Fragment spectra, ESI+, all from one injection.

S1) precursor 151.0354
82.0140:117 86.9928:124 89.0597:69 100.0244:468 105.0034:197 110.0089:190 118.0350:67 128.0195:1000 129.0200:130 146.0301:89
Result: Probably not a sample metabolite as such: magnesium adduct ion, MgC5H7N2O2+. Retention 4.4 min.

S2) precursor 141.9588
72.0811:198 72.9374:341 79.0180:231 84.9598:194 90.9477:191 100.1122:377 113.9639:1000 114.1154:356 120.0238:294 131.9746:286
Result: Likely inorganic or metal-containing ion. Retention 4.2 min.

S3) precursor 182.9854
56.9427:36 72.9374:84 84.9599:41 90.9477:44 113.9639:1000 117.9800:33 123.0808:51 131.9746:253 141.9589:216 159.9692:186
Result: Likely inorganic or metal-containing ion. Retention 4.5 min.

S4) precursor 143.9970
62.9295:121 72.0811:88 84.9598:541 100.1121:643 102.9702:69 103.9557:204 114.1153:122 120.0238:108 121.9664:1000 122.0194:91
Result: Unassigned. Retention 4.3 min.

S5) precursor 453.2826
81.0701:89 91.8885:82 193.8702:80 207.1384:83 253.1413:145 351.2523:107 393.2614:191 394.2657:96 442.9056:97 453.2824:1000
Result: Best ion formula, uncertain: C23H42NaO7+. Retention 4.2 min.

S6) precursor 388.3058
71.0858:493(C5H11+) 81.0337:469(C5H5O+) 81.0700:208(C6H9+) 83.0856:188(C6H11+) 95.0854:196(C7H11+) 99.0805:309(C6H11O+) 193.1229:362(C12H17O2+ (loss of C9H25NO3)) 203.1434:831(C14H19O+ (loss of C7H23NO4)) 317.2476:1000(C21H33O2+ (loss of H9NO3)) 318.2505:233
Result: Likely formula C21H38O5 ([M+NH4]+, ion C21H42NO5+). Retention 4.2 min.

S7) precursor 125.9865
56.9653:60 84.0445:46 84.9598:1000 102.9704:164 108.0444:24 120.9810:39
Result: Probably not a sample metabolite as such: calcium adduct ion, CaC3H4NO2+. Retention 4.2 min.

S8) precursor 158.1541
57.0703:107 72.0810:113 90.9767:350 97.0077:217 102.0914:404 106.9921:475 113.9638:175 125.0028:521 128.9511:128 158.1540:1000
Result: Composition C9H20NO+; not identified further. Much of the strong signal is not assigned to this ion. Retention 4.3 min.
